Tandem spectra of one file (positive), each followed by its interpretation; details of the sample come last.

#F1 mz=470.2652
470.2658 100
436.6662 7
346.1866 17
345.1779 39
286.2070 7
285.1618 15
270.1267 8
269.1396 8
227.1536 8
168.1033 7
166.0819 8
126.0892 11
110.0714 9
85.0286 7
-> Fragments with one fitting formula: 85.0286 C4H5O2+. No formula scored well. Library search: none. Retention 167 s.

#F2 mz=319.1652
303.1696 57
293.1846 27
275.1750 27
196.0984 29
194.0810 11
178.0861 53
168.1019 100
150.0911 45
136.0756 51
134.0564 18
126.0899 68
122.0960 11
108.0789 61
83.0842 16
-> Tentative composition C17H23N2O4+. Estimated probability 0.72. Retention 168 s.
Peak formulas, by exact mass: m/z 275.1750 C16H23N2O2+; m/z 196.0984 C13H12N2+•; m/z 194.0810 C10H12NO3+; m/z 178.0861 C10H12NO2+; m/z 168.1019 C9H14NO2+; m/z 150.0911 C9H12NO+; m/z 136.0756 C8H10NO+; m/z 126.0899 C7H12NO+; m/z 122.0960 C8H12N+; m/z 83.0842 C6H11+

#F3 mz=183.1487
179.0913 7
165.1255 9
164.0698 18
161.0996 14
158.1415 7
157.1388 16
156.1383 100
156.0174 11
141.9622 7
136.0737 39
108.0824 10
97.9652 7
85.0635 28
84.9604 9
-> Tentative composition C10H19N2O+. Estimated probability 0.59. Retention 169 s.
Peak formulas, by exact mass: m/z 156.1383 C9H18NO+; m/z 85.0635 C5H9O+

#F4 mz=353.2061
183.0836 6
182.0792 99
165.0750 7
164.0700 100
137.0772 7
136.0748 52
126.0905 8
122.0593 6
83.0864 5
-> Tentative composition C18H29N2O5+. Estimated probability 0.71. Retention 171 s.
Peak formulas, by exact mass: m/z 164.0700 C9H10NO2+; m/z 136.0748 C8H10NO+; m/z 126.0905 C7H12NO+; m/z 122.0593 C7H8NO+

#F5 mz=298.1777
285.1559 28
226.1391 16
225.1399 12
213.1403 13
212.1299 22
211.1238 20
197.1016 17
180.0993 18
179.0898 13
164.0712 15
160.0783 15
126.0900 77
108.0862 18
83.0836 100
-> Tentative composition C19H24NO2+. This scan alone may not settle the call. Much of the strong signal is not assigned to this ion. Retention 171 s.

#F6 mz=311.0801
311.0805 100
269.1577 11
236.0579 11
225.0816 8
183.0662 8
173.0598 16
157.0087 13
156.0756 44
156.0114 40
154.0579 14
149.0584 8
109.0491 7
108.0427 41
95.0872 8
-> [M+H]+ of C12H14N4O4S, probably Sulfadimethoxine, COc1cc(NS(=O)(=O)c2ccc(N)cc2)nc(OC)n1. Class: Benzene and substituted derivatives. Estimated probability 0.78. Retention 172 s.
Peak formulas, by exact mass: m/z 311.0805 C12H15N4O4S+ precursor; m/z 225.0816 C11H15NO2S+•; m/z 183.0662 C10H7N4+; m/z 156.0756 C6H10N3O2+ from *Nc1cc(OC)nc(OC)n1; m/z 156.0114 C6H6NO2S+ from *S(=O)(=O)c1ccc(N)cc1; m/z 149.0584 C9H9O2+; m/z 109.0491 C3H9O4+; m/z 108.0427 C4H4N4+•
Structure candidates for C12H14N4O4S [M+H]+, most likely first: Sulfadimethoxine, COc1cc(NS(=O)(=O)c2ccc(N)cc2)nc(OC)n1: 0.78; Sulfadoxine, COc1ncnc(NS(=O)(=O)c2ccc(N)cc2)c1OC: 0.16; sulphamoprine, COc1cc(OC)nc(NS(=O)(=O)c2ccc(N)cc2)n1: 0.03; something else: 0.03

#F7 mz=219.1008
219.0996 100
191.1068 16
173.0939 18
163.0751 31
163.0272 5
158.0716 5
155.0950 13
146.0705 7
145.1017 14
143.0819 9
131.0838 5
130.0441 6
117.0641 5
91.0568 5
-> Ion C13H15O3+, likely [M+H]+ of C13H14O3; structure open. Retention 174 s.

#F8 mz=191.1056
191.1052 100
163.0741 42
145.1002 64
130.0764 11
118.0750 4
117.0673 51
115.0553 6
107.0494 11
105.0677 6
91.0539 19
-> Ion C12H15O2+, likely [M+H]+ of C12H14O2; structure open. Estimated probability 0.80. Retention 174 s.
Peak formulas, by exact mass: m/z 191.1052 C12H15O2+ precursor; m/z 163.0741 C10H11O2+; m/z 145.1002 C11H13+; m/z 130.0764 C10H10+•; m/z 107.0494 C7H7O+; m/z 91.0539 C7H7+

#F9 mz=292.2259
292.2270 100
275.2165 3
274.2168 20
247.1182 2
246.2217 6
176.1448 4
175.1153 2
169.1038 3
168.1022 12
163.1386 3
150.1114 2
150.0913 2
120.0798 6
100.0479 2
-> Ion C18H30NO2+, likely [M+H]+ of C18H29NO2; structure open. Estimated probability 0.77. Retention 176 s.
Peak formulas, by exact mass: m/z 292.2270 C18H30NO2+ precursor; m/z 274.2168 C18H28NO+; m/z 246.2217 C17H28N+; m/z 168.1022 C9H14NO2+; m/z 150.0913 C9H12NO+; m/z 120.0798 C8H10N+

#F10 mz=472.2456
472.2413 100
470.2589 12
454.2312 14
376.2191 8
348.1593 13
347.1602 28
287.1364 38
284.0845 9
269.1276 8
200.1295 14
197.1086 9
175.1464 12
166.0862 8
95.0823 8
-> No formula scored well. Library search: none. Retention 177 s.

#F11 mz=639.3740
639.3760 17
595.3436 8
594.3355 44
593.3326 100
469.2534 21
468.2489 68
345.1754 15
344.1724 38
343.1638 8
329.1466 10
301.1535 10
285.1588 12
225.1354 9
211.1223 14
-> Ion C35H51N4O7+, likely [M+H]+ of C35H50N4O7; structure open. Class: Tetrapyrroles and derivatives. Estimated probability 0.89. Retention 179 s.
Peak formulas, by exact mass: m/z 639.3760 C35H51N4O7+ precursor; m/z 595.3436 C33H47N4O6+; m/z 593.3326 C33H45N4O6+; m/z 468.2489 C26H34N3O5+; m/z 343.1638 C19H23N2O4+; m/z 329.1466 C18H21N2O4+; m/z 301.1535 C17H21N2O3+; m/z 285.1588 C17H21N2O2+; m/z 211.1223 C14H15N2+

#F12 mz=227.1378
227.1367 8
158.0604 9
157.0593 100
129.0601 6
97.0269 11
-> Tentatively pentobarbital, CCCC(C)C1(CC)C(=O)NC(=O)NC1=O (C11H18N2O3, [M+H]+). Class: Azolidines. This scan alone may not settle the call. Estimated probability 0.69. Retention 180 s.
Peak formulas, by exact mass: m/z 227.1367 C11H19N2O3+ precursor; m/z 157.0593 C6H9N2O3+
Structure candidates for C11H18N2O3 [M+H]+, most likely first: pentobarbital, CCCC(C)C1(CC)C(=O)NC(=O)NC1=O: 0.69; something else: 0.31

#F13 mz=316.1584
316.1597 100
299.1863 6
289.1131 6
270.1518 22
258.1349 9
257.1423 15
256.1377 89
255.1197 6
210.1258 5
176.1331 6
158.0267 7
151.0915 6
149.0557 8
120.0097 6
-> Neutral losses: CH2O2 to 270.1518, C2H4O2 to 256.1377. No formula scored well. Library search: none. Retention 182 s.

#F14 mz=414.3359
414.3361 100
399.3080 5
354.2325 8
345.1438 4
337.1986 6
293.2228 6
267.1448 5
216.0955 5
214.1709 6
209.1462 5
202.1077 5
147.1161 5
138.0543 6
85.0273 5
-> Tentative composition C27H44NO2+. This scan alone may not settle the call. Retention 183 s.

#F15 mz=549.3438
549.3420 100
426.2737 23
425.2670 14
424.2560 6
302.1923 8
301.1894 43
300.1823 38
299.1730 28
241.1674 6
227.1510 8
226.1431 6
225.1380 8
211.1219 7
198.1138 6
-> Ion C32H45N4O4+, likely [M+H]+ of C32H44N4O4; structure open. Class: Tetrapyrroles and derivatives. This scan alone may not settle the call. Estimated probability 0.87. Retention 184 s.
Peak formulas, by exact mass: m/z 549.3420 C32H45N4O4+ precursor; m/z 426.2737 C25H36N3O3+; m/z 425.2670 C27H37O4+; m/z 424.2560 C25H34N3O3+; m/z 301.1894 C18H25N2O2+; m/z 300.1823 C18H24N2O2+•; m/z 299.1730 C18H23N2O2+; m/z 226.1431 C12H20NO3+; m/z 225.1380 C15H17N2+; m/z 211.1219 C14H15N2+; m/z 198.1138 C13H14N2+•

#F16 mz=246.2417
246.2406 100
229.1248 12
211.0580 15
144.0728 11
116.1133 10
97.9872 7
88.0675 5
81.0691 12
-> Tentative composition C14H32NO2+. This scan alone may not settle the call. Retention 185 s.

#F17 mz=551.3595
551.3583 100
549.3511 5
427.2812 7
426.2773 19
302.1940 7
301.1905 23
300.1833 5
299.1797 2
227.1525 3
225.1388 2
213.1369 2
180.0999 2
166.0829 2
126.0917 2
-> Tentative composition C32H47N4O4+. Estimated probability 0.50. Retention 186 s.
Peak formulas, by exact mass: m/z 426.2773 C30H36NO+; m/z 301.1905 C18H25N2O2+; m/z 300.1833 C18H24N2O2+•; m/z 299.1797 C23H23+; m/z 227.1525 C15H19N2+; m/z 225.1388 C15H17N2+; m/z 213.1369 C14H17N2+; m/z 126.0917 C7H12NO+

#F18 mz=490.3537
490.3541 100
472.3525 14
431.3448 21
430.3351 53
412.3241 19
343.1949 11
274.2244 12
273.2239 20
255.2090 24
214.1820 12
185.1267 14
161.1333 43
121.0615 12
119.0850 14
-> Ion formula C29H48NO5+; adduct and structure open. This scan alone may not settle the call. Retention 187 s.

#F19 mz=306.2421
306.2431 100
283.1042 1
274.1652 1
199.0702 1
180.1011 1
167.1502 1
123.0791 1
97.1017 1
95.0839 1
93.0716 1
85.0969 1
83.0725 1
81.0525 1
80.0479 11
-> Ion formula C19H32NO2+; adduct and structure open. Retention 188 s.

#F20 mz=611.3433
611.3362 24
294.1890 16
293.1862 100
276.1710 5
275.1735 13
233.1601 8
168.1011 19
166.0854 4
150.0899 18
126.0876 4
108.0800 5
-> Ion C33H47N4O7+, likely [M+H]+ of C33H46N4O7; structure open. Class: Tetrapyrroles and derivatives. This scan alone may not settle the call. Estimated probability 0.79. Retention 190 s.
Peak formulas, by exact mass: m/z 611.3362 C33H47N4O7+ precursor; m/z 293.1862 C16H25N2O3+; m/z 275.1735 C16H23N2O2+; m/z 233.1601 C9H21N4O3+; m/z 168.1011 C9H14NO2+; m/z 166.0854 C9H12NO2+; m/z 150.0899 C9H12NO+; m/z 108.0800 C7H10N+

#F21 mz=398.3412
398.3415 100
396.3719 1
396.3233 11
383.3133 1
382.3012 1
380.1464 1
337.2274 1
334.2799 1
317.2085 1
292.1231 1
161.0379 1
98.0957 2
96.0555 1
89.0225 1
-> Tentative composition C27H44NO+. Retention 193 s.

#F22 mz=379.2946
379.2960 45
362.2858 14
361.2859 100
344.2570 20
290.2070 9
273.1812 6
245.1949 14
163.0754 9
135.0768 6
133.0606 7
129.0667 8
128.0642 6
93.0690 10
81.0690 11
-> Tentative composition C22H39N2O3+. This scan alone may not settle the call. Estimated probability 0.79. Retention 194 s.
Peak formulas, by exact mass: m/z 379.2960 C22H39N2O3+ precursor; m/z 361.2859 C22H37N2O2+; m/z 344.2570 C22H34NO2+; m/z 163.0754 C10H11O2+; m/z 135.0768 C4H11N2O3+; m/z 133.0606 C4H9N2O3+; m/z 93.0690 C7H9+; m/z 81.0690 C6H9+

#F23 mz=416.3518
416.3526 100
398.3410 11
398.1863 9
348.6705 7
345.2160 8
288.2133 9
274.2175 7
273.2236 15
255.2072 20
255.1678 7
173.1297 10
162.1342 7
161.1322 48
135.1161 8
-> Tentatively Tomatidine, CC1CCC2(NC1)OC1CC3C4CCC5CC(O)CCC5(C)C4CCC3(C)C1C2C (C27H45NO2, [M+H]+). Retention 203 s.

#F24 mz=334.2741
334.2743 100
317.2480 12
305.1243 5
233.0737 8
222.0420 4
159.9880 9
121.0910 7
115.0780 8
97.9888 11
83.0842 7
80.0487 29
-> Ion C21H36NO2+, likely [M+H]+ of C21H35NO2; structure open. Retention 212 s.

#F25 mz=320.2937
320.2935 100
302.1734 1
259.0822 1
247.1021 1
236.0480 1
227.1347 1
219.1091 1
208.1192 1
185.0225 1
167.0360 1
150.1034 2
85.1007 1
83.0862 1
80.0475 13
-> Tentative composition C21H38NO+. This scan alone may not settle the call. Retention 217 s.

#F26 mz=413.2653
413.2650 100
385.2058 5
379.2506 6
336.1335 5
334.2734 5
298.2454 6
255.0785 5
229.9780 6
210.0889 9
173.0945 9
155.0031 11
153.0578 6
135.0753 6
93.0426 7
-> Tentative composition C24H38NaO4+. This scan alone may not settle the call. Retention 225 s.

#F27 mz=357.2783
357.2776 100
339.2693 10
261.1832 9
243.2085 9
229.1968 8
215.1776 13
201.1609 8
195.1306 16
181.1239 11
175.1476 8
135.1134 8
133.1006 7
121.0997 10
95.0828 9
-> Ion formula C24H37O2+; adduct and structure open. Retention 229 s.

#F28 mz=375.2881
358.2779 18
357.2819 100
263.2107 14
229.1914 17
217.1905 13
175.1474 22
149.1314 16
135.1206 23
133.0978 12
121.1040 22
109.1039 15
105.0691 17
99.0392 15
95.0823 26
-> Ion formula C24H39O3+; adduct and structure open. Much of the strong signal is not assigned to this ion. Retention 229 s.

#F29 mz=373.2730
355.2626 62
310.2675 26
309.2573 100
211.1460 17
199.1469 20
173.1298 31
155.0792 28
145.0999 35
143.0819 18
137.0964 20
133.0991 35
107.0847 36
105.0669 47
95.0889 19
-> Ion formula C24H37O3+; adduct and structure open. Much of the strong signal is not assigned to this ion. Retention 233 s.

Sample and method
Organism: Homo sapiens
Acquired on: maXis
Extract: methanol-water (1:1)
Clinical group: healthy
Material: feces
Method: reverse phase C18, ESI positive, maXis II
Dataset: twin study
Accession: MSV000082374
